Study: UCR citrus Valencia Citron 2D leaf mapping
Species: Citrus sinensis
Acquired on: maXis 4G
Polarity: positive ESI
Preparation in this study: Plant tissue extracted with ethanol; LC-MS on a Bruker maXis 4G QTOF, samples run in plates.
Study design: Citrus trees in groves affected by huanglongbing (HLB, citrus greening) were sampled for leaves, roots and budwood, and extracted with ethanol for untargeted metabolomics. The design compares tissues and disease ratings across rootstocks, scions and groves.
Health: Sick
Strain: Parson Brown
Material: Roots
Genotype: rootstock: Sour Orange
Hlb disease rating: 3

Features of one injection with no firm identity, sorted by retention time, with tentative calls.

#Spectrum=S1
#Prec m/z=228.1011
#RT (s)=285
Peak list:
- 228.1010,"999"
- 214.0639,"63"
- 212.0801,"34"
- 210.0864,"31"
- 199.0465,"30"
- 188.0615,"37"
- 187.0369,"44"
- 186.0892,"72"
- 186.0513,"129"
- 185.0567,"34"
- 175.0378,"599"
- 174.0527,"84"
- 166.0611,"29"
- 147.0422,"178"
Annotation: C14H14NO2+; most likely C14H13NO2 as [M+H]+. No structure assigned.

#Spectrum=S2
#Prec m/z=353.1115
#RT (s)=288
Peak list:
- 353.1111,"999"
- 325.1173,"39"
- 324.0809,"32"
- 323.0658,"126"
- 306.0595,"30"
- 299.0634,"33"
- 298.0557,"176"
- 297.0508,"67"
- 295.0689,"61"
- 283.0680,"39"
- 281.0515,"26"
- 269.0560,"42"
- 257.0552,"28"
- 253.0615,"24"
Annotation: Precursor loses CO to 325.1173. Formula candidates: C19H17N2O5+ (score 0.41, explains 76%).

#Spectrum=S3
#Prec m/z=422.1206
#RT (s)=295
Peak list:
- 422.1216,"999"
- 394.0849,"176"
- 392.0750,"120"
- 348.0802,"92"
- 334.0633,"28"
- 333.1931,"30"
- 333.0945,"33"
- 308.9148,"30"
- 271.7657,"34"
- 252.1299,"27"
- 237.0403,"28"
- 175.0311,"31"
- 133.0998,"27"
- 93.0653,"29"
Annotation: Small ions: 133.0998 C10H13+.

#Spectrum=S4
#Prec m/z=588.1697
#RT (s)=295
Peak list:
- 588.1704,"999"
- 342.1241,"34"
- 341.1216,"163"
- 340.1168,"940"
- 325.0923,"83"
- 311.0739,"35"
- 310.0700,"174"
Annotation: C28H30NO13+; most likely C28H29NO13 as [M+H]+. No structure assigned.
Peaks:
310.0700: C17H12NO5+
340.1168: C19H18NO5+
588.1704: C28H30NO13+ (precursor)

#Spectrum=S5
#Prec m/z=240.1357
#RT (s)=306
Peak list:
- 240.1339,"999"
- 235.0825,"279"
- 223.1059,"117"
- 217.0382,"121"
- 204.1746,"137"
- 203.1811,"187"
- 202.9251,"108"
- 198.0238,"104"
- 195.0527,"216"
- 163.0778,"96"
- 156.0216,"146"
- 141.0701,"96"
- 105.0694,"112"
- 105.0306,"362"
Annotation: Small ions: 105.0694 C8H9+.

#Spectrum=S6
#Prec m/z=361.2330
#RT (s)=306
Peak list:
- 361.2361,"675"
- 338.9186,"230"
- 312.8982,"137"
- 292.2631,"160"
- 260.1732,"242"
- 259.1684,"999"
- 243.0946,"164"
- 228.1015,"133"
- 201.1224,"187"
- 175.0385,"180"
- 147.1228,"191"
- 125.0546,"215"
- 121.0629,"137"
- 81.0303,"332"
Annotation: Small ions: 147.1228 C5H15N4O+.

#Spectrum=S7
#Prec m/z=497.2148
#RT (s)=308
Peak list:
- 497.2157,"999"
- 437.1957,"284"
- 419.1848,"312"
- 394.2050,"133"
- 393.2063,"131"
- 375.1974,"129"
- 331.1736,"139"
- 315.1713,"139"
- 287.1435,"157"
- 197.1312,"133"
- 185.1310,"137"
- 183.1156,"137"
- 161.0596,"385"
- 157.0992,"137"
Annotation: Ion formula probably C28H33O8+.
Peaks:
157.0992: C12H13+
161.0596: C10H9O2+
183.1156: C14H15+
185.1310: C14H17+
197.1312: C15H17+
315.1713: C23H23O+ (C5H10O7 lost)
331.1736: C16H27O7+ (C12H6O lost)
393.2063: C25H29O4+ (C3H4O4 lost)
419.1848: C26H27O5+ (C2H6O3 lost)
437.1957: C26H29O6+ (C2H4O2 lost)
497.2157: C28H33O8+ (precursor)

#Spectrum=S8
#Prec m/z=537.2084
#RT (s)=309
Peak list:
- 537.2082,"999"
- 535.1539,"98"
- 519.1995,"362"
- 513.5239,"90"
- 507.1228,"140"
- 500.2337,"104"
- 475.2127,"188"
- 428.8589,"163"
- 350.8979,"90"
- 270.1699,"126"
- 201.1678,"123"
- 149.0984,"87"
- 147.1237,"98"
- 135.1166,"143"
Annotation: Ion formula probably C30H33O9+. A better scan would help confirm this.
